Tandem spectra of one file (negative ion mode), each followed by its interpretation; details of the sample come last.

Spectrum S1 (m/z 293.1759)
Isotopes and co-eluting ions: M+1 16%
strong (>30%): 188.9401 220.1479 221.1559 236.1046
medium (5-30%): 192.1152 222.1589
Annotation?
Ion formula C17H25O4-; adduct and structure open. This scan alone may not settle the call. Retention 5.3 min.

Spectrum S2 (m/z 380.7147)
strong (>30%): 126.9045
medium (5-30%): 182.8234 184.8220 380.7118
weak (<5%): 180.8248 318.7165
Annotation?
Likely inorganic or metal-containing ion. This scan alone may not settle the call. Retention 0.5 min.

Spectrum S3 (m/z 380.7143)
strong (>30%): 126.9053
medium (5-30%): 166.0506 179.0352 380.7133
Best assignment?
Likely inorganic or metal-containing ion. This scan alone may not settle the call. Retention 0.5 min.

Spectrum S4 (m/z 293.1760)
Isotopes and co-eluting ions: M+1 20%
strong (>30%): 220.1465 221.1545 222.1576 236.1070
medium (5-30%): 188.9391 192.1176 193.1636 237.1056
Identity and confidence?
Ion C17H25O4-, likely [M-H]- of C17H26O4; structure open. This scan alone may not settle the call. Retention 5.3 min.
Possible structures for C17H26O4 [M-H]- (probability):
  27% 6-Gingerol, CCCCCC(O)CC(=O)CCc1ccc(O)c(OC)c1
  5% Embelin, CCCCCCCC=CCCc1c(O)c(O)cc(O)c1O
  68% other
Fragment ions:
  m/z 221.1545 C14H21O2-
  m/z 220.1465 C14H20O2-•

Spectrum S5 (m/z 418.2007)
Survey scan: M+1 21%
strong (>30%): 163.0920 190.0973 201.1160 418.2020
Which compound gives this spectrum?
Ion C22H24N7O2-, likely [M-H]- of C22H25N7O2; structure open. Retention 5.3 min.
Fragment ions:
  m/z 418.2020 C22H24N7O2- (precursor)
  m/z 201.1160 C13H15NO-•
  m/z 190.0973 C8H10N6-•

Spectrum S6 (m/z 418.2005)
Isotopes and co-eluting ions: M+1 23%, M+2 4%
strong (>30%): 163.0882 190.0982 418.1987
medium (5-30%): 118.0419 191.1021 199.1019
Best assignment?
Tentative composition C22H24N7O2-. This scan alone may not settle the call. Retention 5.4 min.
Possible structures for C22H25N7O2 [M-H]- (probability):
  24% Cn1cc(-c2[nH]c3cc(NC(=O)C(N)C4CCCCC4)cc4c3c2C=NNC4=O)cn1
  3% Cc1n[nH]c(C)c1Cc1c(C(=O)N2CCC(c3ccnc4ccnn34)CC2)noc1C
  73% other
Fragment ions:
  m/z 418.1987 C22H24N7O2- (precursor)
  m/z 190.0982 C10H12N3O-
  m/z 163.0882 C9H11N2O-
  m/z 118.0419 C6H4N3-

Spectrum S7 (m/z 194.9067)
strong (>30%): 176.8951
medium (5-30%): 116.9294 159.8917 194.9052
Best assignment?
Likely inorganic or metal-containing ion. Retention 0.2 min.

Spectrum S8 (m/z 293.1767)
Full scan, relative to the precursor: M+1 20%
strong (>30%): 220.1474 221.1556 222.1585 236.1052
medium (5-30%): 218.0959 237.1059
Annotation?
Tentatively CC(C)(C)C1=CC(O)(CCC(=O)O)C=C(C(C)(C)C)C1=O or a related isomer (C17H26O4, [M-H]-). Retention 5.4 min.
Possible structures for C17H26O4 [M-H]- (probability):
  43% CC(C)(C)C1=CC(O)(CCC(=O)O)C=C(C(C)(C)C)C1=O
  10% 2-(3,5-ditert-butyl-4-hydroxyphenoxy)propanoic acid, CC(Oc1cc(C(C)(C)C)c(O)c(C(C)(C)C)c1)C(=O)O
  47% other
Fragment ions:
  m/z 236.1052 C13H16O4-•
  m/z 221.1556 C14H21O2-
  m/z 220.1474 C14H20O2-•
  m/z 218.0959 C13H14O3-•

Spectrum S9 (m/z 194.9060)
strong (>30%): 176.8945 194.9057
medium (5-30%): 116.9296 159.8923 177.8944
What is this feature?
Likely inorganic or metal-containing ion. Retention 0.2 min.

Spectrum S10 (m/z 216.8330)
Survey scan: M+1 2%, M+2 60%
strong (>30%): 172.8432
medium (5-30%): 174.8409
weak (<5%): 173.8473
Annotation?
Tentative composition C2HBr2O2-. The selected precursor is its M+2 isotope peak. Retention 0.5 min.

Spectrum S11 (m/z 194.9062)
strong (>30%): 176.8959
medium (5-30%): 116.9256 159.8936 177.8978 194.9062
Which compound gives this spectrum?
Likely inorganic or metal-containing ion. Retention 0.1 min.

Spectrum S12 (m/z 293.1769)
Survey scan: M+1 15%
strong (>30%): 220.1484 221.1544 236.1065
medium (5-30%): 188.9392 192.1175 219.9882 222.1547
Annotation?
Ion formula C17H25O4-; adduct and structure open. This scan alone may not settle the call. Retention 5.4 min.

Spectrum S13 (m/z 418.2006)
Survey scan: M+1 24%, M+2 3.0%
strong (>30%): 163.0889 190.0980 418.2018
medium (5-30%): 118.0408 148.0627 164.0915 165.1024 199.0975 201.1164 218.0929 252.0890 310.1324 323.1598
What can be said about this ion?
Ion C22H24N7O2-, likely [M-H]- of C22H25N7O2; structure open. Retention 5.4 min.
Fragment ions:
  m/z 418.2018 C22H24N7O2- (precursor)
  m/z 310.1324 C16H16N5O2-
  m/z 252.0890 C13H10N5O-
  m/z 218.0929 C11H12N3O2-
  m/z 201.1164 C13H15NO-•
  m/z 190.0980 C10H12N3O-
  m/z 148.0627 C6H6N5-
  m/z 118.0408 C6H4N3-

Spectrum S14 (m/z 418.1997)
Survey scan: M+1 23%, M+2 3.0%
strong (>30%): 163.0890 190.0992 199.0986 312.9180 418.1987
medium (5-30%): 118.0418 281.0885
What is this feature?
Ion C22H24N7O2-, likely [M-H]- of C22H25N7O2; structure open. This scan alone may not settle the call. Retention 5.4 min.
Possible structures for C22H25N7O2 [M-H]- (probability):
  13% Cc1n[nH]c(C)c1Cc1c(C(=O)N2CCC(c3ccnc4ccnn34)CC2)noc1C
  6% Cn1cc(-c2[nH]c3cc(NC(=O)C(N)C4CCCCC4)cc4c3c2C=NNC4=O)cn1
  81% other
Fragment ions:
  m/z 418.1987 C22H24N7O2- (precursor)
  m/z 199.0986 C11H11N4-
  m/z 190.0992 C10H12N3O-
  m/z 118.0418 C6H4N3-

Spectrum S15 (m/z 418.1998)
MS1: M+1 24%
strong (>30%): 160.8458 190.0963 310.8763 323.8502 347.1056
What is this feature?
Tentative composition C22H24N7O2-. Some main peaks are unassigned, so the spectrum may be mixed. Retention 5.2 min.

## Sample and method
Organism or sample type: Asparagopsis taxiformis
Instrument: Bruker timsTOF
Sample: time: Winter; material: gametophyte thalli; sampling year: 2021; chromatography: Reversed phase; Phenomenex Kinetex C18 (50 x 2.1mm,1.7um); site: Shikmona; fractiontype: D'
Dataset: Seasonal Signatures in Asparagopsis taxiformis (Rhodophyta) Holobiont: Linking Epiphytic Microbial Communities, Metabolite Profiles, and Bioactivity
